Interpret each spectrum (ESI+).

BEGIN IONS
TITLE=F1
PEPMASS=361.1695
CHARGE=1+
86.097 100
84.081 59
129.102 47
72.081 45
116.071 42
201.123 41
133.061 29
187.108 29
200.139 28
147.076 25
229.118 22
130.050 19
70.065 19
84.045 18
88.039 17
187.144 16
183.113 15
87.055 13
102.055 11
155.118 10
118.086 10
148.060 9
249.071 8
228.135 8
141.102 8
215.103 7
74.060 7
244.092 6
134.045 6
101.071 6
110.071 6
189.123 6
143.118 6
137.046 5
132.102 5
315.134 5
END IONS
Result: Ion C14H25N4O7+, likely [M+H]+ of C14H24N4O7; structure open. Likely class: Polypeptides. (p = 0.93). RT = 27 s.
Chance of each structure for C14H24N4O7 [M+H]+: Leu-Asn-Asp, CC(C)CC(N)C(=O)NC(CC(N)=O)C(=O)NC(CC(=O)O)C(=O)O 11%; Ile-Asn-Asp, CCC(C)C(N)C(=O)NC(CC(N)=O)C(=O)NC(CC(=O)O)C(=O)O 6%; not listed 83%
Peaks: 70.065 C4H8N+; 72.081 C4H10N+; 74.060 C3H8NO+; 84.045 C4H6NO+; 84.081 C5H10N+; 86.097 C5H12N+; 87.055 C3H7N2O+; 88.039 C3H6NO2+; 101.071 C4H9N2O+; 102.055 C4H8NO2+; 110.071 C5H8N3+; 116.071 C5H10NO2+; 118.086 C5H12NO2+; 129.102 C6H13N2O+; 130.050 C5H8NO3+; 132.102 C6H14NO2+; 133.061 C4H9N2O3+; 134.045 C4H8NO4+; 137.046 C5H5N4O+; 141.102 C7H13N2O+; 143.118 C7H15N2O+; 147.076 C5H11N2O3+; 148.060 C5H10NO4+; 155.118 C8H15N2O+; 183.113 C9H15N2O2+; 187.108 C8H15N2O3+; 187.144 C9H19N2O2+; 189.123 C8H17N2O3+; 200.139 C9H18N3O2+; 201.123 C9H17N2O3+; 215.103 C9H15N2O4+; 228.135 C10H18N3O3+; 229.118 C10H17N2O4+; 244.092 C9H14N3O5+; 249.071 C8H13N2O7+

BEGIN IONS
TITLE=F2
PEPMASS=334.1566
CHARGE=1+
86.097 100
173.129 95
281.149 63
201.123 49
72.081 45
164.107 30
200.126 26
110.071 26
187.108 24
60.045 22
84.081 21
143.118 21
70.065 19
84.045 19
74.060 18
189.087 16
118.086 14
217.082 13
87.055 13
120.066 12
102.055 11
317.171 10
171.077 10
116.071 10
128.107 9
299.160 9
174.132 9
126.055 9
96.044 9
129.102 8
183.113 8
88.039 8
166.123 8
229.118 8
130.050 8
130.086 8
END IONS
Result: Small ions: 130.050 C5H8NO3+, 120.066 C4H10NO3+, 118.086 C5H12NO2+, 116.071 C5H10NO2+, 102.055 C4H8NO2+, 88.039 C3H6NO2+, 87.055 C3H7N2O+, 86.097 C5H12N+, 84.081 C5H10N+, 84.045 C4H6NO+, 74.060 C3H8NO+, 72.081 C4H10N+, 70.065 C4H8N+, 60.045 C2H6NO+. Possible markers: 86.097 (leucine or isoleucine immonium), 84.081 (lysine or pipecolate immonium), 84.045 (glutamate or glutamine fragment). RT = 28 s

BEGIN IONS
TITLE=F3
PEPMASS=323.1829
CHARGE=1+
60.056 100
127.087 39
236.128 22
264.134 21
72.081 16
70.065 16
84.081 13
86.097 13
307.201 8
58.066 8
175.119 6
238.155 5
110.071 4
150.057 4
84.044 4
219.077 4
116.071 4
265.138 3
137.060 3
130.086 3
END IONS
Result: Small ions: 86.097 C5H12N+, 84.081 C5H10N+, 72.081 C4H10N+, 70.065 C4H8N+, 58.066 C3H8N+. Possible markers: 70.065 (proline immonium). RT = 27 s

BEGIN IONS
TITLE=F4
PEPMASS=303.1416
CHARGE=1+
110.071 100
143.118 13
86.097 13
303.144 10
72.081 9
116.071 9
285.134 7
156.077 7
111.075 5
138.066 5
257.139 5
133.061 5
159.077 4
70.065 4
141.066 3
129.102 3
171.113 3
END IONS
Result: Small ions: 116.071 C5H10NO2+, 86.097 C5H12N+, 72.081 C4H10N+. RT = 27 s

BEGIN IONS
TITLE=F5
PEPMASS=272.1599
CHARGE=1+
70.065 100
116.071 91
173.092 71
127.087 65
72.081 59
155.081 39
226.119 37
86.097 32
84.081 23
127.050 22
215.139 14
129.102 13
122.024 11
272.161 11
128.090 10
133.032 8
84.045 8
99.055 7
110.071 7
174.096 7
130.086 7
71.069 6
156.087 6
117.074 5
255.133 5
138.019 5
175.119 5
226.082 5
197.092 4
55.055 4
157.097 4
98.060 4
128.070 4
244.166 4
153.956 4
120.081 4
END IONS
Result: Ion C12H22N3O4+, likely [M+H]+ of C12H21N3O4; structure open. This scan alone may not settle the call. (p = 0.83). RT = 31 s.
Chance of each structure for C12H21N3O4 [M+H]+: Val-Gly-Pro, CC(C)C(N)C(=O)NCC(=O)N1CCCC1C(=O)O 7%; Gly-Val-Pro, CC(C)C(NC(=O)CN)C(=O)N1CCCC1C(=O)O 7%; not listed 86%
Peaks: 55.055 C4H7+; 70.065 C4H8N+; 72.081 C4H10N+; 84.045 C4H6NO+; 84.081 C5H10N+; 86.097 C5H12N+; 98.060 C5H8NO+; 99.055 C4H7N2O+; 110.071 C5H8N3+; 116.071 C5H10NO2+; 122.024 C6H4NO2+; 127.050 C5H7N2O2+; 127.087 C6H11N2O+; 128.070 C6H10NO2+; 129.102 C6H13N2O+; 130.086 C6H12NO2+; 138.019 C6H4NO3+; 155.081 C7H11N2O2+; 157.097 C7H13N2O2+; 173.092 C7H13N2O3+ (C5H9NO lost); 197.092 C9H13N2O3+ (C3H9NO lost); 215.139 C10H19N2O3+ (C2H3NO lost); 226.119 C10H16N3O3+ (C2H6O lost); 244.166 C11H22N3O3+ (CO lost); 255.133 C12H19N2O4+ (NH3 lost); 272.161 C12H22N3O4+ (precursor)

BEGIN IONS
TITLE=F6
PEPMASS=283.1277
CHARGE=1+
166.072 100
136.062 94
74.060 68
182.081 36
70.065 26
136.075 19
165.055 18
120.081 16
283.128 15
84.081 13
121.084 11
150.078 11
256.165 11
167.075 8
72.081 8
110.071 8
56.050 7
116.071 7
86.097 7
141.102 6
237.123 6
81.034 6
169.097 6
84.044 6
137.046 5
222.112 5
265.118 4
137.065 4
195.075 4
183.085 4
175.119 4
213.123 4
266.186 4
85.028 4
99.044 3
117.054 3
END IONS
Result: The ion is C13H19N2O5+. RT = 31 s

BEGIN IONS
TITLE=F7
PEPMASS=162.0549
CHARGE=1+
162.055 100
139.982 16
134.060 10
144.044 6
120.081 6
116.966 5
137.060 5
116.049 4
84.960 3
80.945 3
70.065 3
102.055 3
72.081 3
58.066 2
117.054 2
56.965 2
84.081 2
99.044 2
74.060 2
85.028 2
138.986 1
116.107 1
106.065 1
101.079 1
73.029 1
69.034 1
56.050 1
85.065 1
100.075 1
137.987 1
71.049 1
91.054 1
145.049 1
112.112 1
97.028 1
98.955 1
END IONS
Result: Ion C9H8NO2+, likely [M+H]+ of C9H7NO2; structure open. RT = 33 s

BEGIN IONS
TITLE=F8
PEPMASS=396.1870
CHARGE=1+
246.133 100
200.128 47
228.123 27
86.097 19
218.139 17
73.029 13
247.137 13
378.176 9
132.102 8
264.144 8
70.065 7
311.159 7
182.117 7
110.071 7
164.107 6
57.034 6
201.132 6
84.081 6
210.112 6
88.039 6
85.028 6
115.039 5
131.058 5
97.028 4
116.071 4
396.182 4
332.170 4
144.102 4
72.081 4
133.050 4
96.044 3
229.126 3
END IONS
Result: Ion C16H30NO10+, likely [M+H]+ of C16H29NO10; structure open. (p = 0.76). RT = 27 s.
Peaks: 57.034 C3H5O+; 70.065 C4H8N+; 73.029 C3H5O2+; 84.081 C5H10N+; 85.028 C4H5O2+; 86.097 C5H12N+; 88.039 C3H6NO2+; 97.028 C5H5O2+; 115.039 C5H7O3+; 116.071 C5H10NO2+; 132.102 C6H14NO2+; 164.107 C10H14NO+; 182.117 C10H16NO2+; 200.128 C10H18NO3+; 210.112 C11H16NO3+; 218.139 C10H20NO4+; 228.123 C11H18NO4+; 246.133 C11H20NO5+; 264.144 C11H22NO6+; 332.170 C15H26NO7+ (CH2O2 + H2O lost); 378.176 C16H28NO9+ (H2O lost); 396.182 C16H30NO10+ (precursor)

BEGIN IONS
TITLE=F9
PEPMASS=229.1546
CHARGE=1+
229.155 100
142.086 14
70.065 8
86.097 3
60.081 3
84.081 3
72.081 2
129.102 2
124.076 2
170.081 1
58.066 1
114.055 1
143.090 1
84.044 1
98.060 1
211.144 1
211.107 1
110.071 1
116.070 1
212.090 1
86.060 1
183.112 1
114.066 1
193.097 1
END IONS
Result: Tentatively Tmap, CC(C(=O)N1CCCC1C(=O)[O-])[N+](C)(C)C (C11H21N2O3, [M]+). Likely class: Carboxylic acids and derivatives. (p = 0.67). RT = 29 s.
Chance of each structure for C11H20N2O3 [M]+: Tmap, CC(C(=O)N1CCCC1C(=O)[O-])[N+](C)(C)C 67%; not listed 33%
Peaks: 58.066 C3H8N+; 60.081 C3H10N+; 70.065 C4H8N+; 72.081 C4H10N+; 84.044 C4H6NO+; 84.081 C5H10N+; 86.097 C5H12N+; 98.060 C5H8NO+; 114.055 C5H8NO2+; 116.070 C5H10NO2+; 124.076 C7H10NO+; 129.102 C6H13N2O+; 142.086 C7H12NO2+ (C4H9NO lost); 170.081 C8H12NO3+ (C3H9N lost); 211.144 C11H19N2O2+ (H2O lost); 229.155 C11H21N2O3+ (precursor)

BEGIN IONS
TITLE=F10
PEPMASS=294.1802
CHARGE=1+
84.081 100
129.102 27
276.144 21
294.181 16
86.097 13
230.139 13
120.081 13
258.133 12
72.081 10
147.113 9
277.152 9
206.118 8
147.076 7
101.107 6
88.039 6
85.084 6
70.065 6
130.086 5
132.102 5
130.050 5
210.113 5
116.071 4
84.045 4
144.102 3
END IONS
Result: [M+H]+ of C15H23N3O3; a weak lead is Lysylphenylalanine, NCCCCC(N)C(=O)NC(Cc1ccccc1)C(=O)O or something close to it. Likely class: Carboxylic acids and derivatives. (p = 0.68). RT = 29 s.
Chance of each structure for C15H23N3O3 [M+H]+: Lysylphenylalanine, NCCCCC(N)C(=O)NC(Cc1ccccc1)C(=O)O 68%; phenylalanyllysine, NCCCCC(NC(=O)C(N)Cc1ccccc1)C(=O)O 3%; not listed 29%
Peaks: 70.065 C4H8N+; 72.081 C4H10N+; 84.081 C5H10N+; 86.097 C5H12N+; 88.039 C3H6NO2+; 101.107 C5H13N2+; 120.081 C8H10N+; 129.102 C6H13N2O+; 130.050 C5H8NO3+; 130.086 C6H12NO2+; 132.102 C6H14NO2+; 147.076 C5H11N2O3+; 147.113 C6H15N2O2+; 206.118 C12H16NO2+ (C3H8N2O lost); 210.113 C11H16NO3+ (C4H8N2 lost); 294.181 C15H24N3O3+ (precursor)

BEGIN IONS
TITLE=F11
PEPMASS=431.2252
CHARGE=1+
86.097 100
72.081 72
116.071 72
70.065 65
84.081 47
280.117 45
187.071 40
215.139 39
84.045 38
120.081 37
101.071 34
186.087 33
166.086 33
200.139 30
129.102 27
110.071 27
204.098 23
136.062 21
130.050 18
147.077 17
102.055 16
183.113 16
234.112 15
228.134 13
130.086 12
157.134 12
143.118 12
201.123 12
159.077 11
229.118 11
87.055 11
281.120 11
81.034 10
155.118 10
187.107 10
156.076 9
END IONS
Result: Ion C17H31N6O7+, likely [M+H]+ of C17H30N6O7; structure open. Likely class: Polypeptides. This scan alone may not settle the call. (p = 0.86). RT = 32 s.
Chance of each structure for C17H30N6O7 [M+H]+: CC(C)CC(NC(=O)C(N)CC(N)=O)C(=O)NC(CCC(N)=O)C(=O)NCC(=O)O 7%; CCC(C)C(NC(=O)C(N)CC(N)=O)C(=O)NC(CCC(N)=O)C(=O)NCC(=O)O (in silico) 4%; not listed 89%
Peaks: 70.065 C4H8N+; 72.081 C4H10N+; 81.034 C5H5O+; 84.045 C4H6NO+; 84.081 C5H10N+; 86.097 C5H12N+; 87.055 C3H7N2O+; 101.071 C4H9N2O+; 102.055 C4H8NO2+; 110.071 C5H8N3+; 116.071 C5H10NO2+; 120.081 C8H10N+; 129.102 C6H13N2O+; 130.050 C5H8NO3+; 130.086 C6H12NO2+; 136.062 C5H6N5+; 143.118 C7H15N2O+; 147.077 C5H11N2O3+; 155.118 C8H15N2O+; 156.076 C6H10N3O2+; 157.134 C8H17N2O+; 159.077 C6H11N2O3+; 166.086 C9H12NO2+; 183.113 C9H15N2O2+; 186.087 C7H12N3O3+; 187.071 C7H11N2O4+; 187.107 C8H15N2O3+; 200.139 C9H18N3O2+; 201.123 C9H17N2O3+; 204.098 C7H14N3O4+; 215.139 C10H19N2O3+; 228.134 C10H18N3O3+; 229.118 C10H17N2O4+; 234.112 C13H16NO3+; 280.117 C14H18NO5+

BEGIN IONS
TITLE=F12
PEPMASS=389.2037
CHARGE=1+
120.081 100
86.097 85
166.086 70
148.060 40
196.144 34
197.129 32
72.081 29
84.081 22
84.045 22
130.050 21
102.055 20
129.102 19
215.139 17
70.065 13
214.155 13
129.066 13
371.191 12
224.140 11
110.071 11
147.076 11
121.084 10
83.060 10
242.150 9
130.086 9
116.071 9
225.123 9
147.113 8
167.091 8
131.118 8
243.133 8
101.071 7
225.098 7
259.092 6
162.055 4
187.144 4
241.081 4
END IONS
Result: [M+H]+ of C16H28N4O7; a weak lead is Leu-Glu-Gln, CC(C)CC(N)C(=O)NC(CCC(=O)O)C(=O)NC(CCC(N)=O)C(=O)O or something close to it. Likely class: Polypeptides. (p = 0.51). RT = 31 s.
Peaks: 70.065 C4H8N+; 72.081 C4H10N+; 83.060 C4H7N2+; 84.045 C4H6NO+; 84.081 C5H10N+; 86.097 C5H12N+; 101.071 C4H9N2O+; 102.055 C4H8NO2+; 110.071 C5H8N3+; 116.071 C5H10NO2+; 120.081 C8H10N+; 129.066 C5H9N2O2+; 129.102 C6H13N2O+; 130.050 C5H8NO3+; 130.086 C6H12NO2+; 131.118 C6H15N2O+; 147.076 C5H11N2O3+; 147.113 C6H15N2O2+; 148.060 C5H10NO4+; 162.055 C9H8NO2+; 166.086 C9H12NO2+; 187.144 C9H19N2O2+; 196.144 C10H18N3O+; 197.129 C10H17N2O2+; 214.155 C10H20N3O2+; 215.139 C10H19N2O3+; 224.140 C11H18N3O2+; 225.123 C11H17N2O3+; 241.081 C10H13N2O5+; 242.150 C11H20N3O3+; 243.133 C11H19N2O4+; 259.092 C10H15N2O6+; 371.191 C16H27N4O6+ (H2O lost)

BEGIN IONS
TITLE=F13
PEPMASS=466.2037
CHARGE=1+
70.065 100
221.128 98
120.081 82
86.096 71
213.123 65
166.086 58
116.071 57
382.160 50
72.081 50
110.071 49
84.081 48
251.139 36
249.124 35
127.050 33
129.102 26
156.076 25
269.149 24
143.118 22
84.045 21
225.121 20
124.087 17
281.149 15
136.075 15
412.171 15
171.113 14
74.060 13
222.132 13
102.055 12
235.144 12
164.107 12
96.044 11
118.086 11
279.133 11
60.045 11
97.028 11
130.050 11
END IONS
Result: Neutral losses: 3 H2O to 412.171. Small ions: 156.076 C6H10N3O2+, 130.050 C5H8NO3+, 129.102 C6H13N2O+, 127.050 C5H7N2O2+, 120.081 C8H10N+, 118.086 C5H12NO2+, 116.071 C5H10NO2+, 102.055 C4H8NO2+, 86.096 C5H12N+, 84.081 C5H10N+, 84.045 C4H6NO+, 74.060 C3H8NO+, 72.081 C4H10N+, 70.065 C4H8N+, 60.045 C2H6NO+. Possible markers: 120.081 (phenylalanine immonium), 86.096 (leucine or isoleucine immonium), 84.081 (lysine or pipecolate immonium). Candidate ion formulas, none certain: C18H32N3O11+ (score 0.10, explains 100%). RT = 32 s

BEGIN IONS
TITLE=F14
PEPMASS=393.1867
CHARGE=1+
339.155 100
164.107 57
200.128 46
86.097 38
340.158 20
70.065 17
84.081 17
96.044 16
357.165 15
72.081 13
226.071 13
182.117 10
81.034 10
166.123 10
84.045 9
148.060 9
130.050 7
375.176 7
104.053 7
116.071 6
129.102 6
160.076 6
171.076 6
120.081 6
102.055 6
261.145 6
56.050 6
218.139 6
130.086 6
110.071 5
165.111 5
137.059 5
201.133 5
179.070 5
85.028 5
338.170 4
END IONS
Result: Ion C16H29N2O9+, likely [M+H]+ of C16H28N2O9; structure open. (p = 0.75). RT = 29 s.
Peaks: 56.050 C3H6N+; 70.065 C4H8N+; 72.081 C4H10N+; 81.034 C5H5O+; 84.045 C4H6NO+; 84.081 C5H10N+; 85.028 C4H5O2+; 86.097 C5H12N+; 96.044 C5H6NO+; 102.055 C4H8NO2+; 116.071 C5H10NO2+; 120.081 C8H10N+; 129.102 C6H13N2O+; 130.050 C5H8NO3+; 130.086 C6H12NO2+; 137.059 C8H9O2+; 148.060 C5H10NO4+; 160.076 C10H10NO+; 164.107 C10H14NO+; 166.123 C10H16NO+; 171.076 C7H11N2O3+; 179.070 C10H11O3+; 182.117 C10H16NO2+; 200.128 C10H18NO3+; 218.139 C10H20NO4+; 261.145 C11H21N2O5+; 339.155 C16H23N2O6+ (3 H2O lost); 357.165 C16H25N2O7+ (2 H2O lost); 375.176 C16H27N2O8+ (H2O lost)

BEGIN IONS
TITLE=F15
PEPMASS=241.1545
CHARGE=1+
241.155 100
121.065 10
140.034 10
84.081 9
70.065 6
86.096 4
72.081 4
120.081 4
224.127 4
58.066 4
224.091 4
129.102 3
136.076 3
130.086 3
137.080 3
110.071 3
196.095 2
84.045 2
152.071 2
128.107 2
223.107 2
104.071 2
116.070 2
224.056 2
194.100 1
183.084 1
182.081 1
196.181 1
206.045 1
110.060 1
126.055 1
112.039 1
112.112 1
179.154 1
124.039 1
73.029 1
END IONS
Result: Ion formula probably C12H21N2O3+. (p = 0.82). RT = 30 s.
Peaks: 58.066 C3H8N+; 70.065 C4H8N+; 72.081 C4H10N+; 73.029 C3H5O2+; 84.045 C4H6NO+; 84.081 C5H10N+; 86.096 C5H12N+; 104.071 C4H10NO2+; 110.060 C6H8NO+; 112.039 C5H6NO2+; 112.112 C7H14N+; 116.070 C5H10NO2+; 120.081 C8H10N+; 121.065 C8H9O+; 124.039 C6H6NO2+; 126.055 C6H8NO2+; 128.107 C7H14NO+; 129.102 C6H13N2O+; 130.086 C6H12NO2+; 136.076 C8H10NO+; 140.034 C6H6NO3+; 152.071 C8H10NO2+ (C4H11NO lost); 179.154 C11H19N2+ (CH2O3 lost); 182.081 C9H12NO3+ (C3H9N lost); 224.127 C12H18NO3+ (NH3 lost); 241.155 C12H21N2O3+ (precursor)

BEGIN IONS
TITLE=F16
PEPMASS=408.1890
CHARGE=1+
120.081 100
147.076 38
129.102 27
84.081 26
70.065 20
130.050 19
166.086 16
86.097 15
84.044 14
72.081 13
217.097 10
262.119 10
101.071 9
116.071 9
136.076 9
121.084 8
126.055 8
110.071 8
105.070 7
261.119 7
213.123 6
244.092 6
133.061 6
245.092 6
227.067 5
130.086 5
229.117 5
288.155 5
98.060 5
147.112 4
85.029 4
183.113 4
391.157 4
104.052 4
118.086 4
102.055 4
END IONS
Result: [M+H]+ of C18H25N5O6; probably Phe-Asn-Gln, NC(=O)CCC(NC(=O)C(CC(N)=O)NC(=O)C(N)Cc1ccccc1)C(=O)O or a near isomer. Likely class: Polypeptides. (p = 0.74). RT = 30 s.
Chance of each structure for C18H25N5O6 [M+H]+: Phe-Asn-Gln, NC(=O)CCC(NC(=O)C(CC(N)=O)NC(=O)C(N)Cc1ccccc1)C(=O)O 74%; not listed 26%
Peaks: 70.065 C4H8N+; 72.081 C4H10N+; 84.044 C4H6NO+; 84.081 C5H10N+; 85.029 C4H5O2+; 86.097 C5H12N+; 98.060 C5H8NO+; 101.071 C4H9N2O+; 102.055 C4H8NO2+; 105.070 C8H9+; 110.071 C5H8N3+; 116.071 C5H10NO2+; 118.086 C5H12NO2+; 120.081 C8H10N+; 126.055 C6H8NO2+; 129.102 C6H13N2O+; 130.050 C5H8NO3+; 130.086 C6H12NO2+; 133.061 C4H9N2O3+; 136.076 C8H10NO+; 147.076 C5H11N2O3+; 147.112 C6H15N2O2+; 166.086 C9H12NO2+; 183.113 C9H15N2O2+; 213.123 C10H17N2O3+; 217.097 C12H13N2O2+; 227.067 C9H11N2O5+; 229.117 C10H17N2O4+; 244.092 C9H14N3O5+; 245.092 C13H13N2O3+; 261.119 C9H17N4O5+; 262.119 C13H16N3O3+; 288.155 C12H22N3O5+

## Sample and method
Source: Mus musculus
Instrument: Q Exactive
Study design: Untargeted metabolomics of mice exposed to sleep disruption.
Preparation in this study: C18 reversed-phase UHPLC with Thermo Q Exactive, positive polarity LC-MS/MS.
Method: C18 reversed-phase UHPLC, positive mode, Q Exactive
Strain: C57BL/6N
Treatment: sleep disruption (group not specified)
Study: ONR MouseStudy
Keywords: Sleep disruption
